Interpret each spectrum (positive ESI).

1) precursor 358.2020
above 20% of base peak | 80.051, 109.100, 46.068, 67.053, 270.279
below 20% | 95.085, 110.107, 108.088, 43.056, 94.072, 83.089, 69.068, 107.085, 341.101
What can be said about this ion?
By mass alone: 107.085 C8H11+, 95.085 C7H11+. Formula: undetermined. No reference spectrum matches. Observed at 544 s.

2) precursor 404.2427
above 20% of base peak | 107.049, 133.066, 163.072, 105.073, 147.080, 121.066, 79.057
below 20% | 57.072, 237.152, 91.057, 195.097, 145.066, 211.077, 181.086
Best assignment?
Ion formula C23H34NO5+; adduct and structure open. A better scan would help confirm this. Observed at 540 s.

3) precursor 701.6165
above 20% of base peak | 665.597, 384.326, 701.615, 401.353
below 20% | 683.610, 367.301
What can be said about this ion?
Tentatively CCCCCCC(O)CCCCCCCCCCC(=O)NCc1cccc(CNC(=O)CCCCCCCCCCC(O)CCCCCC)c1 or a related isomer (C44H80N2O4, [M+H]+). Class: Fatty Acyls. Estimated probability 0.55. Observed at 544 s.
Ranked candidates for C44H80N2O4 [M+H]+: CCCCCCC(O)CCCCCCCCCCC(=O)NCc1cccc(CNC(=O)CCCCCCCCCCC(O)CCCCCC)c1, p=0.55 | CCCCCCC(O)CCCCCCCCCCC(=O)NCc1ccc(CNC(=O)CCCCCCCCCCC(O)CCCCCC)cc1, p=0.05 | other, p=0.40
Peaks: 367.301 C26H39O+ | 384.326 C26H42NO+ | 401.353 C26H45N2O+ | 665.597 C44H77N2O2+ | 683.610 C44H79N2O3+ | 701.615 C44H81N2O4+ precursor

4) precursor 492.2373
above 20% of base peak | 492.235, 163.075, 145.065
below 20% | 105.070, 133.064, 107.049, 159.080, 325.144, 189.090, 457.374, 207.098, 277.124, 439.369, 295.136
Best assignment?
By mass alone: 105.070 C8H9+. Formula: undetermined. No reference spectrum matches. Observed at 545 s.

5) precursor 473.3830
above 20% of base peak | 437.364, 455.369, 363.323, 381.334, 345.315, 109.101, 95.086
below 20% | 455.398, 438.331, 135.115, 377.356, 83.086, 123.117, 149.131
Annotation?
Tentatively the lipid MG 24:1;O2 (C27H52O6, [M+H]+). A better scan would help confirm this. Estimated probability 0.69. Observed at 541 s.
Peaks: 83.086 C6H11+ | 95.086 C7H11+ | 109.101 C8H13+ | 123.117 C9H15+ | 345.315 C24H41O+ | 381.334 C24H45O3+ | 437.364 C27H49O4+

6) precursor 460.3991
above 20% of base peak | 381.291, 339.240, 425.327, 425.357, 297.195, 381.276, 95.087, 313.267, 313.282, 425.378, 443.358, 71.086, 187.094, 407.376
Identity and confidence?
By mass alone: 71.086 C5H11+. Formula: undetermined. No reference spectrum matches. Observed at 544 s.

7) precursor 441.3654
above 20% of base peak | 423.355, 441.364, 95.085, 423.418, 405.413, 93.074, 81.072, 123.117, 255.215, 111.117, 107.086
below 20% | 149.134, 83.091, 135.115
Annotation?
Neutral losses: H2O to 423.355. By mass alone: 123.117 C9H15+, 111.117 C8H15+, 107.086 C8H11+. Formula: undetermined. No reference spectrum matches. Observed at 541 s.

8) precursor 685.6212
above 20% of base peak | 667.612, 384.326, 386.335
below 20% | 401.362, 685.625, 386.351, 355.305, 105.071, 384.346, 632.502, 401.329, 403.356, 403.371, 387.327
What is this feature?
Likely formula C44H80N2O3 ([M+H]+, ion C44H81N2O3+). Class: Fatty Acyls. Estimated probability 0.81. Observed at 543 s.
Ranked candidates for C44H80N2O3 [M+H]+: CCCCCCCCCCCCCCCCCC(=O)NCc1cccc(CNC(=O)CCCCCCCCCCC(O)CCCCCC)c1, p=0.21 | CCCCCCCCCCCCCCCCCC(=O)NCc1cccc(CNC(=O)CCCCCCCCCCCCCCCCCO)c1 (in silico), p=0.03 | other, p=0.76
Peaks: 105.071 C8H9+ | 384.326 C26H42NO+ | 384.346 C23H46NO3+ | 387.327 C26H43O2+ | 403.356 C27H47O2+ | 403.371 C26H47N2O+ | 667.612 C44H79N2O2+ | 685.625 C44H81N2O3+ precursor

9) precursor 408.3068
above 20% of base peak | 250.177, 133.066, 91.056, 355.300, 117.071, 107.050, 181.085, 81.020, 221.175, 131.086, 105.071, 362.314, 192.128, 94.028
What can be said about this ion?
By mass alone: 131.086 C10H11+, 117.071 C9H9+, 107.050 C7H7O+. Formula: undetermined. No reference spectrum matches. Observed at 540 s.

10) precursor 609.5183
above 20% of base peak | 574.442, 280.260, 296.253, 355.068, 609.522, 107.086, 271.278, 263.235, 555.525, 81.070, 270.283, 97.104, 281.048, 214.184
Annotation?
By mass alone: 107.086 C8H11+, 81.070 C6H9+. Formula: undetermined. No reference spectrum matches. Observed at 543 s.

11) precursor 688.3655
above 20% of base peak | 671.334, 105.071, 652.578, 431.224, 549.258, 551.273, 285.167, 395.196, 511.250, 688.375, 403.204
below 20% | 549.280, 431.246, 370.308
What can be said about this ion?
By mass alone: 105.071 C8H9+. Formula: undetermined. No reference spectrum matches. Observed at 542 s.

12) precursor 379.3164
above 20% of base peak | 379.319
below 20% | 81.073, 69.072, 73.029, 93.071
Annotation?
Best ion formula, uncertain: C22H44NaO3+. Another ion of the same compound would help confirm this. Observed at 542 s.

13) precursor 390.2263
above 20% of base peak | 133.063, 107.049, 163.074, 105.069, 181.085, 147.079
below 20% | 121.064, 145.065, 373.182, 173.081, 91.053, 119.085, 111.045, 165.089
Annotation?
By mass alone: 119.085 C9H11+, 111.045 C6H7O2+, 105.069 C8H9+. Formula: undetermined. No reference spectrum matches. Observed at 541 s.

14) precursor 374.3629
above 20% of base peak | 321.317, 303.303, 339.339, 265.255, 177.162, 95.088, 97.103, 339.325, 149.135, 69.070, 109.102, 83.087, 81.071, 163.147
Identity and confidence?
Best ion formula, uncertain: C22H48NO3+. Another ion of the same compound would help confirm this. Observed at 542 s.

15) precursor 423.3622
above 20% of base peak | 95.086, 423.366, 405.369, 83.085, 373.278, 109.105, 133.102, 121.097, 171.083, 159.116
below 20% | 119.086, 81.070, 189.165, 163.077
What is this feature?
Best ion formula, uncertain: C30H47O+. Estimated probability 0.81. Observed at 546 s.
Peaks: 81.070 C6H9+ | 83.085 C6H11+ | 95.086 C7H11+ | 119.086 C9H11+ | 133.102 C10H13+ | 159.116 C12H15+ | 189.165 C14H21+ | 423.366 C30H47O+ precursor

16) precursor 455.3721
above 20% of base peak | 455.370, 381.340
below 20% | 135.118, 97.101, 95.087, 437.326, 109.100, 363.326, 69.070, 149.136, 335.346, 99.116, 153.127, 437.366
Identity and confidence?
By mass alone: 135.118 C10H15+, 97.101 C7H13+, 95.087 C7H11+, 69.070 C5H9+. Formula: undetermined. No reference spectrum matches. Observed at 542 s.

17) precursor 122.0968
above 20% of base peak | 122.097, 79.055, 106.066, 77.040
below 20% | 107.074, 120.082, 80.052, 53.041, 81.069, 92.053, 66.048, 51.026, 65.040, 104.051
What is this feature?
Ion formula C8H12N+; adduct and structure open. A better scan would help confirm this. Observed at 544 s.

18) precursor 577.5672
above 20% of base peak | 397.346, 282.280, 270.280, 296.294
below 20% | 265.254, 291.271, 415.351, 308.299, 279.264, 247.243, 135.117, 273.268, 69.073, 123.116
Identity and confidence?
By mass alone: 135.117 C10H15+, 123.116 C9H15+. Formula: undetermined. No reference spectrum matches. Observed at 544 s.

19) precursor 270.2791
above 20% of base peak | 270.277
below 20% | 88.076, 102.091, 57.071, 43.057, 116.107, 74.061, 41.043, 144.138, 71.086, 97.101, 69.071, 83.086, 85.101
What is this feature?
Tentative formulas, best first: C17H36NO+, score 0.75. The first would be C17H35NO as [M+H]+. Under C17H36NO+: fragment formulas: 144.138 C8H18NO+, 116.107 C6H14NO+, 102.091 C5H12NO+, 97.101 C7H13+, 88.076 C4H10NO+, 85.101 C6H13+, 83.086 C6H11+, 74.061 C3H8NO+, 71.086 C5H11+, 69.071 C5H9+, 57.071 C4H9+. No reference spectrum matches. Observed at 542 s.

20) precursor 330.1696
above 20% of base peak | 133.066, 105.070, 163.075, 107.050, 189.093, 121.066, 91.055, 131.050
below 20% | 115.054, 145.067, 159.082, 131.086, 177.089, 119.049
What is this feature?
Tentatively c1cc(OCC2CO2)ccc1Cc1ccc(OCC2CO2)cc1 or a related isomer (C19H20O4, [M+NH4]+). Class: Benzene and substituted derivatives. Estimated probability 0.56. Observed at 544 s.
Ranked candidates for C19H20O4 [M+NH4]+: c1cc(OCC2CO2)ccc1Cc1ccc(OCC2CO2)cc1, p=0.30 | c1ccc(OCC2CO2)c(Cc2ccccc2OCC2CO2)c1, p=0.12 | c1ccc(OCC2CO2)c(Cc2ccc(OCC3CO3)cc2)c1, p=0.07 | other, p=0.51
Peaks: 91.055 C7H7+ | 105.070 C8H9+ | 107.050 C7H7O+ | 115.054 C9H7+ | 119.049 C8H7O+ | 131.050 C9H7O+ | 131.086 C10H11+ | 133.066 C9H9O+ | 163.075 C10H11O2+

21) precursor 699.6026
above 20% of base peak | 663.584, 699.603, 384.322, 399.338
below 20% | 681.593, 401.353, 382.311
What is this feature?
Neutral losses: H2O to 681.593, 2 H2O to 663.584. Formula: undetermined. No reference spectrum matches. Observed at 545 s.

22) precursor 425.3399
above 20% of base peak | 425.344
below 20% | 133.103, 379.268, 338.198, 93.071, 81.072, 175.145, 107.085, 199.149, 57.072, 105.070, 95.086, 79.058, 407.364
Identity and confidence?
Ion formula C29H45O2+; adduct and structure open. A better scan would help confirm this. Observed at 543 s.

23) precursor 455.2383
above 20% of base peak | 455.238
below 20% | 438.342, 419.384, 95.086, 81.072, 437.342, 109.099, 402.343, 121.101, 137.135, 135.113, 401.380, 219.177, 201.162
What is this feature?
Best ion formula, uncertain: C25H36NaO6+. Another ion of the same compound would help confirm this. Observed at 546 s.

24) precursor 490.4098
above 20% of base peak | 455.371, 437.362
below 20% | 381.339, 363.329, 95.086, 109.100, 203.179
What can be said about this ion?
Tentatively the lipid MG 24:1;O2 (C27H52O6, [M+NH4]+). Estimated probability 0.54. Observed at 541 s.
Peaks: 95.086 C7H11+ | 203.179 C15H23+ | 437.362 C27H49O4+ | 455.371 C27H51O5+

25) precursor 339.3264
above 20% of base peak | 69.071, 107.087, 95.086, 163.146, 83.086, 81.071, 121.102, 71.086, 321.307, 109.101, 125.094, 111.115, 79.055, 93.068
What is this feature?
Likely formula C22H42O2 ([M+H]+, ion C22H43O2+). Estimated probability 0.82. Observed at 542 s.
Peaks: 69.071 C5H9+ | 71.086 C5H11+ | 79.055 C6H7+ | 81.071 C6H9+ | 83.086 C6H11+ | 95.086 C7H11+ | 107.087 C8H11+ | 109.101 C8H13+ | 121.102 C9H13+

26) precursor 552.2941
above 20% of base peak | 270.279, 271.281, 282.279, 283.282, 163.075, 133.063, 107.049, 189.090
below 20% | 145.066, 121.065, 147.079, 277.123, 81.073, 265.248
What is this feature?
Best ion formula, uncertain: C32H42NO7+. A better scan would help confirm this. Observed at 543 s.

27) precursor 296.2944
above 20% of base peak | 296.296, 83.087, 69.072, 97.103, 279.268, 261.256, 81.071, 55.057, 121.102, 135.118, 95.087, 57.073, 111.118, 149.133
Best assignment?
Ion formula C19H38NO+; adduct and structure open. A better scan would help confirm this. Observed at 545 s.

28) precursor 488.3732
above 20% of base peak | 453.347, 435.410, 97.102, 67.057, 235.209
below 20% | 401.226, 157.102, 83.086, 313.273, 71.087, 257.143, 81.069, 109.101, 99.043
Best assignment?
By mass alone: 109.101 C8H13+, 97.102 C7H13+, 83.086 C6H11+, 81.069 C6H9+. Formula: undetermined. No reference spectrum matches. Observed at 545 s.

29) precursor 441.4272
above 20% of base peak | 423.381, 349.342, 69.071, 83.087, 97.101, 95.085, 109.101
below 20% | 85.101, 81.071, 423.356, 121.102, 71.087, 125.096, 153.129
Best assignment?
By mass alone: 121.102 C9H13+, 109.101 C8H13+, 97.101 C7H13+, 95.085 C7H11+, 85.101 C6H13+, 71.087 C5H11+, 69.071 C5H9+. Formula: undetermined. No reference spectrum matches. Observed at 546 s.

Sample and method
Source given for the study: unidentified soil organisms
Acquired on: TripleTOF 5600
Study design: Untargeted metabolomics of soil samples was used to study how soil metabolites change under different nitrogen deposition conditions.
Method: positive mode, TripleTOF 5600
Material: soil
Project: Nitrogen deposition soil samples
Accession: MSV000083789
